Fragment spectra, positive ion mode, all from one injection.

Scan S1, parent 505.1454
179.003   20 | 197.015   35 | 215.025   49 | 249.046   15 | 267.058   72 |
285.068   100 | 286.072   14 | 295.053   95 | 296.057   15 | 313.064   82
Reads as iron adduct ion (FeC17H34N2O10Na+). Estimated probability 0.68. Observed at 3.7 min.

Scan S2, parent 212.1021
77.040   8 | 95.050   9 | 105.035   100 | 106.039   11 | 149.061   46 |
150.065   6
Formula candidates: C9H14N3O3+ (score 0.60, explains 100%). Top candidate: [M+H]+ of C9H13N3O3. Under C9H14N3O3+: peaks explained: 105.035 C7H5O+, 95.050 C6H7O+, 77.040 C6H5+. Observed at 3.7 min.

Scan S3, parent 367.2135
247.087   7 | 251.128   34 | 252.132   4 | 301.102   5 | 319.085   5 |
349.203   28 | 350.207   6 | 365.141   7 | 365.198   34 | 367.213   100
Tentative composition C18H32NaO6+. This scan alone may not settle the call. Observed at 3.8 min.

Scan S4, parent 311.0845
92.051   22 C6H6N+ | 108.046   39 C6H6NO+ | 154.063   12 | 155.070   9 C8H11O3+ | 156.013   43 C6H6NO2S+ |
156.079   100 | 173.060   9 | 218.025   8 | 245.106   13 C12H13N4O2+ loss of H2O2S | 311.085   19 precursor
Tentatively Sulfadimethoxine, COc1cc(NS(=O)(=O)c2ccc(N)cc2)nc(OC)n1 or a related isomer (C12H14N4O4S, [M+H]+). This ion alone may not settle the call. Estimated probability 0.59. Observed at 3.9 min.

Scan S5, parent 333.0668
105.035   41 C7H5O+ | 149.061   100 C9H9O2+ | 150.065   20 | 191.061   22 | 197.015   17 |
209.072   35 | 215.025   32 | 257.132   25 | 285.128   16 | 333.067   65 precursor
Tentatively Sulfadimethoxine, COc1cc(NS(=O)(=O)c2ccc(N)cc2)nc(OC)n1 or a related isomer (C12H14N4O4S, [M+Na]+). This scan alone may not settle the call. Estimated probability 0.68. Observed at 3.9 min.
Possible structures for C12H14N4O4S [M+Na]+ (probability): Sulfadimethoxine, COc1cc(NS(=O)(=O)c2ccc(N)cc2)nc(OC)n1 (0.23); other (0.77)

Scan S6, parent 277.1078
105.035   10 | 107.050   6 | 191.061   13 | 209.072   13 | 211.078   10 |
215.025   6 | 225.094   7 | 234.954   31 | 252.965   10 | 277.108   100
Reads as inorganic or metal-containing ion. This scan alone may not settle the call. Estimated probability 0.61. Observed at 3.9 min.

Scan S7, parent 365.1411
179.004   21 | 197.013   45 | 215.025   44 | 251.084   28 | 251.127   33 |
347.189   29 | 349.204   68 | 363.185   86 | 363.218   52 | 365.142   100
Tentative composition C20H22NaO5+. This ion alone may not settle the call. Observed at 3.9 min.

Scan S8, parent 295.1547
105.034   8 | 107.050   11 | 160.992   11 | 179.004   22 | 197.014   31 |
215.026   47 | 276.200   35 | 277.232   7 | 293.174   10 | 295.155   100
No annotation. Observed at 3.9 min.

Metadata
Organism or sample type: Homo sapiens
Acquired on: impact
Study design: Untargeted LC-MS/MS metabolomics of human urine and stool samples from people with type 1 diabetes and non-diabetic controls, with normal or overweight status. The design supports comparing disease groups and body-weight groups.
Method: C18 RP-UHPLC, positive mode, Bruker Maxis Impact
Material: Urine
Title: SEED - Disease-associated microbial species, for disease diagnosis and preventionof Type I diabetes
Repository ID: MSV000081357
